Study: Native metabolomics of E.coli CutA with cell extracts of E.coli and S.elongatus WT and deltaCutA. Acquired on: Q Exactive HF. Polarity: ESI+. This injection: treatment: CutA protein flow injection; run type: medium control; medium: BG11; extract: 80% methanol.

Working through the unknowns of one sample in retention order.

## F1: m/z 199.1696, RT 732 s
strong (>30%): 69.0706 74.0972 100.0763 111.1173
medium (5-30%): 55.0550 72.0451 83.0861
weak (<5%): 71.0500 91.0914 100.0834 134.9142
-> Composition C12H23O2+; not identified further.

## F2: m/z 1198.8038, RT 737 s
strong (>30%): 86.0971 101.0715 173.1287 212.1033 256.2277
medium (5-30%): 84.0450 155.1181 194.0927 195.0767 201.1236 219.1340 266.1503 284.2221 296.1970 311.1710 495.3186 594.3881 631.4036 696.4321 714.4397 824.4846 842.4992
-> Fragments with one fitting formula: 173.1287 C8H17N2O2+, 155.1181 C8H15N2O+, 101.0715 C4H9N2O+, 86.0971 C5H12N+, 84.0450 C4H6NO+. Often a marker: 86.0971 (leucine or isoleucine immonium), 84.0450 (glutamate or glutamine fragment); isomers are possible. Formula: undetermined. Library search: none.

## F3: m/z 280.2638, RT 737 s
strong (>30%): 55.0550 [C4H7+] 67.0550 [C5H7+] 69.0706 [C5H9+] 81.0706 [C6H9+ (loss of C12H25NO)] 83.0862 [C6H11+ (loss of C12H23NO)] 95.0861 [C7H11+ (loss of C11H23NO)] 97.1018 [C7H13+ (loss of C11H21NO)] 109.1017 [C8H13+ (loss of C10H21NO)] 123.1172 [C9H15+ (loss of C9H19NO)] 245.2268 [C18H29+ (loss of H2O + NH3)] 263.2373 [C18H31O+ (loss of NH3)] 280.2640 [C18H34NO+ precursor]
medium (5-30%): 57.0707 [C4H9+] 93.0705 [C7H9+ (loss of C11H25NO)] 100.0763 [C5H10NO+ (loss of C13H24)] 107.0860 [C8H11+ (loss of C10H23NO)] 114.0918 [C6H12NO+ (loss of C12H22)] 121.1015 [C9H13+ (loss of C9H21NO)] 133.1015 [C10H13+ (loss of C8H21NO)] 135.1172 [C10H15+ (loss of C8H19NO)] 147.1171 [C11H15+ (loss of C7H19NO)] 149.1329 [C11H17+ (loss of C7H17NO)]
-> Composition C18H34NO+; not identified further. (p = 1.00)

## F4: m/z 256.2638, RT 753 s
strong (>30%): 256.2638 [C16H34NO+ precursor]
medium (5-30%): 57.0707 [C4H9+ (loss of C12H25NO)] 88.0763 [C4H10NO+ (loss of C12H24)] 102.0920 [C5H12NO+ (loss of C11H22)]
weak (<5%): 71.0862 [C5H11+ (loss of C11H23NO)] 74.0607 [C3H8NO+ (loss of C13H26)] 83.0863 [C6H11+ (loss of C10H23NO)] 111.0803 [C7H11O+ (loss of C9H23N)] 221.1519 221.1766
-> [M+H]+ of C16H33NO; probably Palmitamide, CCCCCCCCCCCCCCCC(N)=O or a near isomer. (p = 0.84).
Possible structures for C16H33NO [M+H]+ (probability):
Palmitamide, CCCCCCCCCCCCCCCC(N)=O, p=84%
other, p=16%

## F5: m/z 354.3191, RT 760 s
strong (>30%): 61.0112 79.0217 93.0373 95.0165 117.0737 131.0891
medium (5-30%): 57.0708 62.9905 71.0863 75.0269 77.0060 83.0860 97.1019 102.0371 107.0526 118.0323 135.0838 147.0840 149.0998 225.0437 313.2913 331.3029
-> Fragments with one fitting formula: 97.1019 C7H13+, 83.0860 C6H11+. Formula: undetermined. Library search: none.

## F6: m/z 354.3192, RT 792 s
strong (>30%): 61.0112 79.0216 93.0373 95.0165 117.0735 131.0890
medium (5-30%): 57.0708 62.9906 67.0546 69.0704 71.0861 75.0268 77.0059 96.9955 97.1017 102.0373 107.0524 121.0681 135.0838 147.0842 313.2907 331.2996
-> Fragments with one fitting formula: 97.1017 C7H13+, 71.0861 C5H11+, 69.0704 C5H9+, 67.0546 C5H7+. Formula: undetermined. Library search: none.

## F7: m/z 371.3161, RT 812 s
strong (>30%): 57.0707 [C4H9+ (*CCCC)] 71.0863 [C5H11+] 101.0602 [C5H9O2+] 111.0445 [C6H7O2+] 129.0549 [C6H9O3+] 147.0654 [C6H11O4+]
medium (5-30%): 55.0551 [C4H7+] 83.0500 [C5H7O+] 91.0580 104.9816 155.1758 212.8069 218.9037 218.9308 231.9443 250.2025 285.0108
weak (<5%): 64.0071
-> Likely Di(2-ethylhexyl) adipate, CCCCC(CC)COC(=O)CCCCC(=O)OCC(CC)CCCC (C22H42O4, [M+H]+). Likely class: Fatty Acyls. (p = 0.76).
Possible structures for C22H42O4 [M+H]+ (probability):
Di(2-ethylhexyl) adipate, CCCCC(CC)COC(=O)CCCCC(=O)OCC(CC)CCCC, p=76%
other, p=24%

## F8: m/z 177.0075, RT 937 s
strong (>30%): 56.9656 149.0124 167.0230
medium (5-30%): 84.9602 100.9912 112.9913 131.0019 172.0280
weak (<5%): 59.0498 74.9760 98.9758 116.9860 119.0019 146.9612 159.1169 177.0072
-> Likely calcium adduct ion: CaC4H9O5+. (p = 0.97)

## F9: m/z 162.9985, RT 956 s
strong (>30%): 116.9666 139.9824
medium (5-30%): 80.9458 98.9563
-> Reads as inorganic or metal-containing ion. (p = 0.80)

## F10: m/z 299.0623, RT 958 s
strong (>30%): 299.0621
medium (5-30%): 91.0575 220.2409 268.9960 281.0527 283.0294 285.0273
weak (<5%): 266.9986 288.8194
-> Reads as metal adduct ion. (p = 0.52)

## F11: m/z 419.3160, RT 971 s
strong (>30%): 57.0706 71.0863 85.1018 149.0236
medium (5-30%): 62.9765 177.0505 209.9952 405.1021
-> Fragments with one fitting formula: 149.0236 C8H5O3+, 85.1018 C6H13+. Often a marker: 149.0236 (phthalate); isomers are possible. Formula: undetermined. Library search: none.

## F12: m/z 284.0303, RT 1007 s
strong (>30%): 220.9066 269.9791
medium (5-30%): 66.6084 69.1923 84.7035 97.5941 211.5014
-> Reads as inorganic or metal-containing ion. A better scan would help confirm this. (p = 0.78)

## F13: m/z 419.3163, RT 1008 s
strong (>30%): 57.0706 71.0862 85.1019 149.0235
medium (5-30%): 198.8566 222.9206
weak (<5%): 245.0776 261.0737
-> Fragments with one fitting formula: 149.0235 C8H5O3+, 85.1019 C6H13+, 71.0862 C5H11+. Often a marker: 149.0235 (phthalate); isomers are possible. Formula: undetermined. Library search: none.
